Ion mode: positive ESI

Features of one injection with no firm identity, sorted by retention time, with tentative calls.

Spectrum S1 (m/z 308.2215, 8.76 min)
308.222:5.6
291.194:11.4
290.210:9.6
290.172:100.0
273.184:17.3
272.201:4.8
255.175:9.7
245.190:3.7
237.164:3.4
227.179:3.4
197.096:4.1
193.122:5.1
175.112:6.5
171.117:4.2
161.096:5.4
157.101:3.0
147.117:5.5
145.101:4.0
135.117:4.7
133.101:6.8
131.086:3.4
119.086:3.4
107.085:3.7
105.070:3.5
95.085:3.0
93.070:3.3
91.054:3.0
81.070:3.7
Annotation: Best ion formula, uncertain: C18H30NO3+. Another ion of the same compound would help confirm this. Much of the strong signal is not assigned to this ion.

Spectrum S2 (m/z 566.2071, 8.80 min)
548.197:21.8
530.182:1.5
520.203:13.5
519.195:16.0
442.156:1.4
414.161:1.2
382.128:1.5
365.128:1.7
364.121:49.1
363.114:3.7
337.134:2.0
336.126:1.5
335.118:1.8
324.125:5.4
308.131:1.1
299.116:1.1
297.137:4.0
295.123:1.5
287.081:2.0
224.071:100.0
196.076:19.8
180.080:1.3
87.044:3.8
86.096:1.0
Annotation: Neutral losses: H2O to 548.197, CH2O2 to 520.203.

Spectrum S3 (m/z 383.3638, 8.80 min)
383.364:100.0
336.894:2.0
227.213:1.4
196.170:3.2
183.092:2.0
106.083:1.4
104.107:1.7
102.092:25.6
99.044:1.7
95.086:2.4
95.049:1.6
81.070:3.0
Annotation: Best ion formula, uncertain: C23H47N2O2+. (p = 0.51).
Fragment ions: 81.070 C6H9+ | 95.049 C6H7O+ | 95.086 C7H11+ | 99.044 C5H7O2+ | 102.092 C5H12NO+ | 104.107 C5H14NO+ | 196.170 C12H22NO+ | 227.213 C13H27N2O+ | 383.364 C23H47N2O2+ (precursor)
Possible structures for C23H46N2O2 [M+H]+ (probability): 2-methoxyethyl-dimethyl-[[(Z)-octadec-9-enoyl]amino]azanium, CCCCCCCCC=CCCCCCCCC([O-])=N[N+](C)(C)CCOC (0.16) | other (0.84)

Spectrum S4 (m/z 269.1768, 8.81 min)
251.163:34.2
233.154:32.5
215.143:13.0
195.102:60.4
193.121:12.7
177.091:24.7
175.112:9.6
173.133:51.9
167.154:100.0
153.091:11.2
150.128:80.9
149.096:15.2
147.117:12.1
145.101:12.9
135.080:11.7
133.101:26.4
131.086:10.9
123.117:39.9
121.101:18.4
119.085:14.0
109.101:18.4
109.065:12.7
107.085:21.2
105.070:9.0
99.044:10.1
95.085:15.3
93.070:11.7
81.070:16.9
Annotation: Fragments with one fitting formula: 167.154 C10H19N2+, 150.128 C10H16N+, 147.117 C11H15+, 133.101 C10H13+, 123.117 C9H15+, 121.101 C9H13+, 119.085 C9H11+, 109.101 C8H13+, 107.085 C8H11+, 105.070 C8H9+, 95.085 C7H11+, 93.070 C7H9+, 81.070 C6H9+.

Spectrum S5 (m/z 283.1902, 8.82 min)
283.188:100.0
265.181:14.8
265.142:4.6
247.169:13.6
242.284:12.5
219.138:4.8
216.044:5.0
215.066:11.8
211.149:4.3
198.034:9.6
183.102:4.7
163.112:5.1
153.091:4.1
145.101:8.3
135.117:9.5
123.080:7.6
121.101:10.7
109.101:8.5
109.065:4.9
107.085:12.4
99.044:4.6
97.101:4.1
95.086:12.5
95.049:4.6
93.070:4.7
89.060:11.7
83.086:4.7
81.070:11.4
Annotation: Neutral losses: H2O to 265.181, 2 H2O to 247.169. Fragments with one fitting formula: 163.112 C11H15O+, 135.117 C10H15+, 121.101 C9H13+, 109.101 C8H13+, 107.085 C8H11+, 97.101 C7H13+, 95.086 C7H11+, 93.070 C7H9+, 89.060 C4H9O2+, 83.086 C6H11+, 81.070 C6H9+. Possible markers: 89.060 (polyethylene glycol unit).

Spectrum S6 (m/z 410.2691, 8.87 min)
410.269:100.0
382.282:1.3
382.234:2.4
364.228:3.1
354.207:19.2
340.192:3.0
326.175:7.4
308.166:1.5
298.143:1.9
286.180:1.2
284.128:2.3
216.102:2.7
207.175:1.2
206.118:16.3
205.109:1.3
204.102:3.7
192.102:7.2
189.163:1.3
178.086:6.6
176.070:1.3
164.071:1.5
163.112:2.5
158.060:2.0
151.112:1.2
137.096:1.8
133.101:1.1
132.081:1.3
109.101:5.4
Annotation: Likely formula C26H35NO3 ([M+H]+, ion C26H36NO3+). (p = 0.79).
Fragment ions: 109.101 C8H13+ | 132.081 C9H10N+ | 133.101 C10H13+ | 137.096 C9H13O+ | 151.112 C10H15O+ | 158.060 C10H8NO+ | 163.112 C11H15O+ | 164.071 C9H10NO2+ | 176.070 C10H10NO2+ | 178.086 C10H12NO2+ | 189.163 C14H21+ | 192.102 C11H14NO2+ | 204.102 C12H14NO2+ | 206.118 C12H16NO2+ | 207.175 C14H23O+ | 216.102 C13H14NO2+ | 284.128 C17H18NO3+ | 286.180 C18H24NO2+ | 298.143 C18H20NO3+ | 308.166 C20H22NO2+ | 326.175 C20H24NO3+ (loss of C6H12) | 340.192 C21H26NO3+ (loss of C5H10) | 354.207 C22H28NO3+ (loss of C4H8) | 364.228 C24H30NO2+ (loss of C2H6O) | 410.269 C26H36NO3+ (precursor)

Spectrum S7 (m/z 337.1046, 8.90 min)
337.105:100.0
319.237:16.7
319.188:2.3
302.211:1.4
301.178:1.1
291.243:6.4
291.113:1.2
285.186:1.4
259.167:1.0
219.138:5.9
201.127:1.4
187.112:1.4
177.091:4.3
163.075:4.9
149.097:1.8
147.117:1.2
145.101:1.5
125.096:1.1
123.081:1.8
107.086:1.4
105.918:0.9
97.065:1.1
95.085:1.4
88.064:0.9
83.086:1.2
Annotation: Ion formula C18H18NaO5+; adduct and structure open. Another ion of the same compound would help confirm this.

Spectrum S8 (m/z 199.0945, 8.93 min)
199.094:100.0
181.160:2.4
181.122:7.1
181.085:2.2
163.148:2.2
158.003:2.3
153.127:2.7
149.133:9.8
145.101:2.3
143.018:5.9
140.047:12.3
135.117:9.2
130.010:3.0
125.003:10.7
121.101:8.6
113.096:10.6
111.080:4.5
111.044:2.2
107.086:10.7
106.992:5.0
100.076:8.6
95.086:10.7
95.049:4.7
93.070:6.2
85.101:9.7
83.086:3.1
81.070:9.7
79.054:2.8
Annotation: Neutral losses: H2O to 181.085. Fragments with one fitting formula: 121.101 C9H13+, 93.070 C7H9+, 85.101 C6H13+, 83.086 C6H11+.

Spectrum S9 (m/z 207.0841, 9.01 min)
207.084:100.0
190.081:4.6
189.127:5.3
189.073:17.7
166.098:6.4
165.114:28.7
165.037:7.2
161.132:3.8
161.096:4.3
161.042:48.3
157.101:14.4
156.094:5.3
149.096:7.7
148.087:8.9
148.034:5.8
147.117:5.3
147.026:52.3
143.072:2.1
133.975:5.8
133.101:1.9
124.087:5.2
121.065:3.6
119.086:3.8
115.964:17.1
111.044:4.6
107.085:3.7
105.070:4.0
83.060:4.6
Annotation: Best ion formula, uncertain: C12H15OS+. (p = 0.76).
Fragment ions: 105.070 C8H9+ | 107.085 C8H11+ (loss of C4H4OS) | 119.086 C9H11+ (loss of C3H4OS) | 121.065 C8H9O+ (loss of C4H6S) | 147.026 C9H7S+ (loss of C3H8O) | 147.117 C11H15+ (loss of COS) | 148.034 C9H8S+• | 149.096 C10H13O+ (loss of C2H2S) | 156.094 C12H12+• | 157.101 C12H13+ (loss of H2OS) | 161.042 C10H9S+ (loss of C2H6O) | 161.096 C11H13O+ (loss of CH2S) | 165.037 C9H9OS+ (loss of C3H6) | 189.073 C12H13S+ (loss of H2O) | 207.084 C12H15OS+ (precursor)

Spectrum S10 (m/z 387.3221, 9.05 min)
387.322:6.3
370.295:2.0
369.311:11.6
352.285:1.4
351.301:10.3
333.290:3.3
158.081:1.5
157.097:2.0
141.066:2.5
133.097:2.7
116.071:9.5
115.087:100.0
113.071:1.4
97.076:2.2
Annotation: Tentatively 3-hydroxyhexadecanoyl ornithine, CCCCCCCCCCCCCC(O)CC(=O)NC(CCCN)C(=O)O or a related isomer (C21H42N2O4, [M+H]+). Class: Carboxylic acids and derivatives. (p = 0.62).
Fragment ions: 115.087 C5H11N2O+ | 116.071 C5H10NO2+ | 351.301 C21H39N2O2+ (loss of 2 H2O) | 369.311 C21H41N2O3+ (loss of H2O) | 387.322 C21H43N2O4+ (precursor)
Possible structures for C21H42N2O4 [M+H]+ (probability): 3-hydroxyhexadecanoyl ornithine, CCCCCCCCCCCCCC(O)CC(=O)NC(CCCN)C(=O)O (0.62) | other (0.38)

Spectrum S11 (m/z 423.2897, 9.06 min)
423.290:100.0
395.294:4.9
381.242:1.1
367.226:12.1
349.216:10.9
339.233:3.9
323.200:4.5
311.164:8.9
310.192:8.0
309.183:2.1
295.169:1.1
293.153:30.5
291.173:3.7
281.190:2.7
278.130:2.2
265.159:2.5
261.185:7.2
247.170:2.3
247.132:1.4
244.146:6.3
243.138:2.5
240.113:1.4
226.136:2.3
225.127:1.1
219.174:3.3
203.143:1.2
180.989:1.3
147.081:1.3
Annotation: Best ion formula, uncertain: C28H39O3+. (p = 0.50).
Fragment ions: 147.081 C10H11O+ | 219.174 C15H23O+ | 243.138 C16H19O2+ | 244.146 C16H20O2+• | 247.132 C15H19O3+ | 247.170 C16H23O2+ | 261.185 C17H25O2+ | 265.159 C19H21O+ | 281.190 C20H25O+ | 291.173 C21H23O+ | 293.153 C20H21O2+ | 309.183 C21H25O2+ | 310.192 C21H26O2+• | 311.164 C20H23O3+ | 323.200 C22H27O2+ | 339.233 C23H31O2+ (loss of C5H8O) | 349.216 C24H29O2+ (loss of C4H10O) | 367.226 C24H31O3+ (loss of C4H8) | 395.294 C27H39O2+ (loss of CO) | 423.290 C28H39O3+ (precursor)

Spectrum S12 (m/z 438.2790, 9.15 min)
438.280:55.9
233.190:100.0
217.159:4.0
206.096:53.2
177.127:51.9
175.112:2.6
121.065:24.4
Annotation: Ranked ion formulas (unconfirmed): C31H36NO+ 0.74; C23H40N3O3S+ 0.21. The first would be C31H35NO as [M+H]+. Assuming C31H36NO+: peaks explained: 233.190 C16H25O+, 217.159 C15H21O+, 206.096 C15H12N+, 177.127 C12H17O+, 121.065 C8H9O+.

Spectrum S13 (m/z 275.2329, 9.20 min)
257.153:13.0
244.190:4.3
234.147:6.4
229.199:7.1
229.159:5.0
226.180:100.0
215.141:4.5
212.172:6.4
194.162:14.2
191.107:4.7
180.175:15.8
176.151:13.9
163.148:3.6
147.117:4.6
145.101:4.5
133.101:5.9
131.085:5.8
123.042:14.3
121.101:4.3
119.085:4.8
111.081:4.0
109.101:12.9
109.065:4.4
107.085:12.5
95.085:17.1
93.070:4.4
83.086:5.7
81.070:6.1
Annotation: Fragments with one fitting formula: 109.101 C8H13+, 95.085 C7H11+, 83.086 C6H11+, 81.070 C6H9+. Ranked ion formulas (unconfirmed): C14H31N2O3+ 0.13.

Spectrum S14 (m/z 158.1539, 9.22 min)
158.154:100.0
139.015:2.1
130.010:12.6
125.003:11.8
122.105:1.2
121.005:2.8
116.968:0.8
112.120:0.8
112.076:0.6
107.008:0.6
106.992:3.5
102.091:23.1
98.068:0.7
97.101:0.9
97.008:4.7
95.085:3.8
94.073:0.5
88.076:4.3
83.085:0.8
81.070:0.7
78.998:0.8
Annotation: Likely formula C9H19NO ([M+H]+, ion C9H20NO+).

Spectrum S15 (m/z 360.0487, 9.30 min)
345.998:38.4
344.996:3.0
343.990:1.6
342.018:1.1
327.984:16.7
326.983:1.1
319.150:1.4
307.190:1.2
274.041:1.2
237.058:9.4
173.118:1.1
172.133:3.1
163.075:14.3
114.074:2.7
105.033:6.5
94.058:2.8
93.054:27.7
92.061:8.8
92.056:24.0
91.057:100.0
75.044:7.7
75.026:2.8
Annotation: Fragments with one fitting formula: 93.054 C3H9O3+, 75.044 C3H7O2+.
